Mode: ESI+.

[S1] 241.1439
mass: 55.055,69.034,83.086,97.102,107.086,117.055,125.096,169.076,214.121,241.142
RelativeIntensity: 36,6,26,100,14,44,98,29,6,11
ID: Best ion formula, uncertain: C13H21O4+. RT 26.2 min.
Peak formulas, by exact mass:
- 55.055 C4H7+ (C9H14O4 lost)
- 69.034 C4H5O+ (C9H16O3 lost)
- 83.086 C6H11+ (C7H10O4 lost)
- 97.102 C7H13+ (C6H8O4 lost)
- 107.086 C8H11+ (C5H10O4 lost)
- 117.055 C5H9O3+ (C8H12O lost)
- 125.096 C8H13O+ (C5H8O3 lost)
- 241.142 C13H21O4+ (precursor)

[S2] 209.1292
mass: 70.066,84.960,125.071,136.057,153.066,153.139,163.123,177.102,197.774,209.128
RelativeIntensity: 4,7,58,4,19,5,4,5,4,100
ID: Best ion formula, uncertain: C11H17N2O2+. RT 26.3 min.
Peak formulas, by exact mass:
- 70.066 C4H8N+ (C7H9NO2 lost)
- 125.071 C6H9N2O+ (C5H8O lost)
- 153.066 C7H9N2O2+ (C4H8 lost)
- 153.139 C9H17N2+ (C2O2 lost)
- 163.123 C10H15N2+ (CH2O2 lost)
- 177.102 C10H13N2O+ (CH4O lost)
- 209.128 C11H17N2O2+ (precursor)

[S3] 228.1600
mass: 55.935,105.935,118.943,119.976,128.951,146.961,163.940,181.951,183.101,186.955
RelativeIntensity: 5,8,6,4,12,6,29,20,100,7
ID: Best ion formula, uncertain: C12H22NO3+. RT 26.5 min.
Peak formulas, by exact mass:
- 183.101 C10H15O3+ (C2H7N lost)

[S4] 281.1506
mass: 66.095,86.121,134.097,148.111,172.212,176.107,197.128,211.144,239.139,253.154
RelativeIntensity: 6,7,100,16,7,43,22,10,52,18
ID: Likely formula C14H20N2O4 ([M+H]+, ion C14H21N2O4+). Likely class: Carboxylic acids and derivatives. RT 26.7 min.
Peak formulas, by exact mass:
- 134.097 C9H12N+ (C5H9NO4 lost)
- 148.111 C10H14N+ (C4H7NO4 lost)
- 176.107 C11H14NO+ (C3H7NO3 lost)
- 197.128 C10H17N2O2+ (C4H4O2 lost)
- 211.144 C11H19N2O2+ (C3H2O2 lost)
- 239.139 C12H19N2O3+ (C2H2O lost)
- 253.154 C13H21N2O3+ (CO lost)
Structure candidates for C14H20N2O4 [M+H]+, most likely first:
- CC(=O)NC(CCCCn1c(C)ccc1C=O)C(=O)O (in silico) (14%)
- CC(=O)NC1C=CC(CCC(NC(C)=O)C(=O)O)C=C1 (9%)
- CC(=O)NC(CCCCn1cccc1C(C)=O)C(=O)O (in silico) (4%)
- none of these (73%)

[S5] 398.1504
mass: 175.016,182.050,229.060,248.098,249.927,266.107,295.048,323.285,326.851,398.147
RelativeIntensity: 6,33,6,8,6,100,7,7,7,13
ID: Tentatively 2-Methylthioribosyl-trans-zeatin, CSc1nc(NCC=C(C)CO)c2ncn(C3OC(CO)C(O)C3O)c2n1 (C16H23N5O5S, [M+H]+). RT 26.7 min.
Peak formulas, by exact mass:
- 182.050 C6H8N5S+
- 229.060 C4H13N4O5S+ (C12H11N lost)
- 398.147 C16H24N5O5S+ (precursor)
Structure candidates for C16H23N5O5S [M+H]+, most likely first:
- 2-Methylthioribosyl-trans-zeatin, CSc1nc(NCC=C(C)CO)c2ncn(C3OC(CO)C(O)C3O)c2n1 (69%)
- none of these (31%)

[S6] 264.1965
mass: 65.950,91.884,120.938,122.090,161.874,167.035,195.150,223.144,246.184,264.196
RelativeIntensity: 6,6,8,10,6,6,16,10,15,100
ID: Best ion formula, uncertain: C16H26NO2+. RT 26.9 min.

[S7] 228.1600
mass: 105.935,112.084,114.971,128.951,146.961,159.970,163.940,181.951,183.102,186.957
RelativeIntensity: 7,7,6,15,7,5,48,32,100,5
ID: Best ion formula, uncertain: C12H22NO3+. RT 27.0 min.
Peak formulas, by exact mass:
- 183.102 C10H15O3+ (C2H7N lost)

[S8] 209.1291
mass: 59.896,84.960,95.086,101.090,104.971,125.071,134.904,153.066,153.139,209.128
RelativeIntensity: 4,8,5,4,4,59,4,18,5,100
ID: Ion formula C11H17N2O2+; adduct and structure open. A better scan would help confirm this. RT 27.2 min.
Peak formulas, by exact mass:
- 95.086 C7H11+ (C4H6N2O2 lost)
- 125.071 C6H9N2O+ (C5H8O lost)
- 153.066 C7H9N2O2+ (C4H8 lost)
- 153.139 C9H17N2+ (C2O2 lost)
- 209.128 C11H17N2O2+ (precursor)

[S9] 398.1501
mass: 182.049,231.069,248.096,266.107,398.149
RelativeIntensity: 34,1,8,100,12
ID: Likely 2-Methylthioribosyl-trans-zeatin, CSc1nc(NCC=C(C)CO)c2ncn(C3OC(CO)C(O)C3O)c2n1 (C16H23N5O5S, [M+H]+). RT 27.2 min.
Peak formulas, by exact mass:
- 182.049 C6H8N5S+
- 266.107 C11H16N5OS+ (C5H8O4 lost)
- 398.149 C16H24N5O5S+ (precursor)
Structure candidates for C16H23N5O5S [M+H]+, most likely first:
- 2-Methylthioribosyl-trans-zeatin, CSc1nc(NCC=C(C)CO)c2ncn(C3OC(CO)C(O)C3O)c2n1 (71%)
- none of these (29%)

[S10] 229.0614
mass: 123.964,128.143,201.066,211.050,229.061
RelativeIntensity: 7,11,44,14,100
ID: Likely formula C12H8N2O3 ([M+H]+, ion C12H9N2O3+). RT 27.8 min.
Peak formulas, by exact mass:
- 201.066 C11H9N2O2+ (CO lost)
- 211.050 C12H7N2O2+ (H2O lost)
- 229.061 C12H9N2O3+ (precursor)
Structure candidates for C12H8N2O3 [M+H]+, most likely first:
- 1-hydroxy-9H-pyrido[3,4-b]indole-3-carboxylic acid, O=C(O)c1cc2c([nH]c3ccccc32)c(O)n1 (19%)
- phenazine-1,2,6-triol, Oc1ccc2nc3c(O)cccc3nc2c1O (13%)
- 4-oxo-1,5-dihydropyrido[3,2-b]indole-2-carboxylic acid, O=C(O)c1cc(=O)c2[nH]c3ccccc3c2[nH]1 (5%)
- 6-hydroxy-9H-pyrido[3,4-b]indole-3-carboxylic acid, O=C(O)c1cc2c(cn1)[nH]c1ccc(O)cc12 (4%)
- none of these (59%)

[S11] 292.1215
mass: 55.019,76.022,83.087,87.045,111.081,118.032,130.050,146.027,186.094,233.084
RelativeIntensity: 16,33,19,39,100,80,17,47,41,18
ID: Likely formula C12H21NO5S ([M+H]+, ion C12H22NO5S+). RT 27.8 min.
Peak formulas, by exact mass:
- 76.022 C2H6NS+
- 83.087 C6H11+
- 87.045 C4H7O2+
- 111.081 C7H11O+ (C5H11NO4S lost)
- 118.032 C4H8NOS+ (C8H14O4 lost)
- 130.050 C5H8NO3+ (C7H14O2S lost)
- 146.027 C5H8NO2S+ (C7H14O3 lost)
- 186.094 C9H16NOS+ (C3H6O4 lost)
- 233.084 C10H17O4S+ (C2H5NO lost)

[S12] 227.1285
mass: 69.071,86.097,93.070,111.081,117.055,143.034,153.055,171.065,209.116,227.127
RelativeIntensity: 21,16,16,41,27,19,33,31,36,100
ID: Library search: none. No confident formula. Neutral losses: C4H8 to 171.065. Small ions: 153.055 C8H9O3+, 117.055 C5H9O3+, 111.081 C7H11O+, 93.070 C7H9+. RT 28.2 min.

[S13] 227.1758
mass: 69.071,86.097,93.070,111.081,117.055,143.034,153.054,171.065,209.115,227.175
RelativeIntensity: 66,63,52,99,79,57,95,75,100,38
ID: Likely formula C12H22N2O2 ([M+H]+, ion C12H23N2O2+). RT 28.2 min.
Peak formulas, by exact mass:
- 69.071 C5H9+ (C7H14N2O2 lost)
- 86.097 C5H12N+ (C7H11NO2 lost)
- 93.070 C7H9+ (C5H14N2O2 lost)
- 111.081 C7H11O+ (C5H12N2O lost)
- 227.175 C12H23N2O2+ (precursor)
Structure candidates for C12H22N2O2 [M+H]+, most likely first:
- Cyclo(L-leucyl-leucyl), CC(C)CC1NC(=O)C(CC(C)C)NC1=O (16%)
- Cyclo-(Leu-Ile), CCC(C)C1N=C(O)C(CC(C)C)N=C1O (7%)
- cyclo(L-isoleucyl-isoleucyl), CCC(C)C1NC(=O)C(C(C)CC)NC1=O (3%)
- none of these (74%)

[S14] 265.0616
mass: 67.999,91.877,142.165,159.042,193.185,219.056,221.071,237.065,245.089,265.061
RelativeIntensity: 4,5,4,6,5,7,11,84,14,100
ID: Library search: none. Ranked ion formulas (unconfirmed): C15H9N2O3+, score 0.85. If right, neutral C15H8N2O3, [M+H]+. Under C15H9N2O3+: peaks explained: 237.065 C14H9N2O2+, 221.071 C14H9N2O+. Neutral losses: CO to 237.065, CO2 to 221.071. RT 28.3 min.

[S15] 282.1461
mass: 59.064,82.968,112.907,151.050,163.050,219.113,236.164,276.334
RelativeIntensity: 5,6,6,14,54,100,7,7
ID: Likely formula C13H19N3O4 ([M+H]+, ion C13H20N3O4+). Likely class: Carboxylic acids and derivatives. RT 28.5 min.
Peak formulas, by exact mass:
- 151.050 C7H7N2O2+ (C6H13NO2 lost)
- 163.050 C8H7N2O2+ (C5H13NO2 lost)
- 219.113 C12H15N2O2+ (CH5NO2 lost)

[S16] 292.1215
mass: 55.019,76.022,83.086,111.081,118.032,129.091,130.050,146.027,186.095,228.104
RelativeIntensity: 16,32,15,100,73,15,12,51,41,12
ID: Likely formula C12H21NO5S ([M+H]+, ion C12H22NO5S+). RT 28.6 min.
Peak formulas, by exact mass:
- 55.019 C3H3O+
- 76.022 C2H6NS+
- 83.086 C6H11+
- 111.081 C7H11O+ (C5H11NO4S lost)
- 118.032 C4H8NOS+ (C8H14O4 lost)
- 129.091 C7H13O2+ (C5H9NO3S lost)
- 130.050 C5H8NO3+ (C7H14O2S lost)
- 146.027 C5H8NO2S+ (C7H14O3 lost)
- 186.095 C9H16NOS+ (C3H6O4 lost)

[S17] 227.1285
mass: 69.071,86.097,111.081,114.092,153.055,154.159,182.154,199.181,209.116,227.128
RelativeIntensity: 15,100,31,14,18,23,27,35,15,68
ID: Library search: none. No confident formula. Small ions: 153.055 C8H9O3+, 111.081 C7H11O+. RT 28.8 min.

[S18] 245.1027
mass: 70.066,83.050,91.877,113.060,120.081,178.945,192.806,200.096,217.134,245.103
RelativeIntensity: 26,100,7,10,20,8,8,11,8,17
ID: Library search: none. No confident formula. Neutral losses: C5H8O4 to 113.060, C6H10O5 to 83.050. Small ions: 120.081 C8H10N+, 113.060 C6H9O2+. Possible markers: 120.081 (phenylalanine immonium). RT 28.9 min.

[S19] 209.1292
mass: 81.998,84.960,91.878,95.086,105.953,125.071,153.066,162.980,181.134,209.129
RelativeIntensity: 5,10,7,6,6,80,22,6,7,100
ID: Ion formula C11H17N2O2+; adduct and structure open. A better scan would help confirm this. RT 28.9 min.
Peak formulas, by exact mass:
- 95.086 C7H11+ (C4H6N2O2 lost)
- 125.071 C6H9N2O+ (C5H8O lost)
- 153.066 C7H9N2O2+ (C4H8 lost)
- 181.134 C10H17N2O+ (CO lost)
- 209.129 C11H17N2O2+ (precursor)

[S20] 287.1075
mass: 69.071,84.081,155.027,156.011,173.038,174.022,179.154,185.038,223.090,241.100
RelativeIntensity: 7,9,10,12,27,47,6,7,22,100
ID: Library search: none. Ranked ion formulas (unconfirmed): C12H19N2O4S+, score 0.36. Neutral losses: CH2O2 to 241.100, CH2O2 + H2O to 223.090. RT 29.0 min.

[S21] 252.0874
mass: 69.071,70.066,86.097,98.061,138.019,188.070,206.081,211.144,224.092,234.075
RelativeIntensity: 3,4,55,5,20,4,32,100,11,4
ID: Ion formula C12H14NO5+; adduct and structure open. This ion alone may not settle the call. RT 29.4 min.

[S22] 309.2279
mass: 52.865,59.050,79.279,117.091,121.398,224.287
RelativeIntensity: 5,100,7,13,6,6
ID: Likely formula C15H32O6 ([M+H]+, ion C15H33O6+). Likely class: Organooxygen compounds. A better scan would help confirm this. RT 29.5 min.
Peak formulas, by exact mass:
- 59.050 C3H7O+
- 117.091 C6H13O2+ (C9H20O4 lost)
Structure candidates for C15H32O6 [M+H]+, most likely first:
- PPG (5), CC(O)COC(C)COC(C)COC(C)COC(C)CO (26%)
- CC(O)COCC(C)OC(C)COCC(C)OC(C)CO (7%)
- CC(O)COC(C)COCC(C)OCC(C)OCC(C)O (3%)
- OCCCOCCCOCCCOCCCOCCCO (3%)
- none of these (61%)

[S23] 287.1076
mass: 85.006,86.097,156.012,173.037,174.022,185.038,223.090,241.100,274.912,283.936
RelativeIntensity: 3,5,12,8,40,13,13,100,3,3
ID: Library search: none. Ranked ion formulas (unconfirmed): C12H19N2O4S+, score 0.33. Neutral losses: CH2O2 + H2O to 223.090. RT 29.9 min.

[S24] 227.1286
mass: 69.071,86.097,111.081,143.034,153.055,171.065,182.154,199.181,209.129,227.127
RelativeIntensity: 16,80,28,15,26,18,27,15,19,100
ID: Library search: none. No confident formula. Neutral losses: C4H8 to 171.065. Small ions: 171.065 C8H11O4+, 153.055 C8H9O3+, 143.034 C6H7O4+, 111.081 C7H11O+. RT 29.9 min.

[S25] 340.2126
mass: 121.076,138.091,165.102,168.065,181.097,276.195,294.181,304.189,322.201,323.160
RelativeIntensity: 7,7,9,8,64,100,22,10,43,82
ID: Best ion formula, uncertain: C18H30NO5+. RT 30.0 min.

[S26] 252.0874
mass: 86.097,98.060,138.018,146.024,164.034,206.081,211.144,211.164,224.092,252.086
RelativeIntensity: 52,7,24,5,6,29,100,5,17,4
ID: Ion formula C12H14NO5+; adduct and structure open. A better scan would help confirm this. RT 30.5 min.

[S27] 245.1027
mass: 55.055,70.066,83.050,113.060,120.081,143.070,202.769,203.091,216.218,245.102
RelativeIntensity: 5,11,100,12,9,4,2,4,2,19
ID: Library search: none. No confident formula. Neutral losses: C5H8O4 to 113.060, C6H10O5 to 83.050. Small ions: 120.081 C8H10N+, 113.060 C6H9O2+. RT 30.5 min.

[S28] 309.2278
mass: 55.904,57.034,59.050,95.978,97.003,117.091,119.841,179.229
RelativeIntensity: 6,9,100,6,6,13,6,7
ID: Best ion formula, uncertain: C15H33O6+. This spectrum alone may not be enough to confirm it. RT 30.5 min.
Peak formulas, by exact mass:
- 57.034 C3H5O+
- 59.050 C3H7O+
- 117.091 C6H13O2+ (C9H20O4 lost)

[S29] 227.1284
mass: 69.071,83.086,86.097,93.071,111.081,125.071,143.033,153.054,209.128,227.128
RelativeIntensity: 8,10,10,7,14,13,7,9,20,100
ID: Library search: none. No confident formula. Small ions: 153.054 C8H9O3+, 111.081 C7H11O+. RT 30.5 min.

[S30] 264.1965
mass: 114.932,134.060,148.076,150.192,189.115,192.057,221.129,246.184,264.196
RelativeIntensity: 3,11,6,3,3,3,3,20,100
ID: Likely formula C16H25NO2 ([M+H]+, ion C16H26NO2+). RT 30.8 min.

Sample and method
Source: Streptomyces coelicolor
MS platform: Diones UltiMate 3000
Preparation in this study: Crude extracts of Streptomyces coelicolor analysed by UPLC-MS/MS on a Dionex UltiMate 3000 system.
Dataset: Streptomyces data August 2019
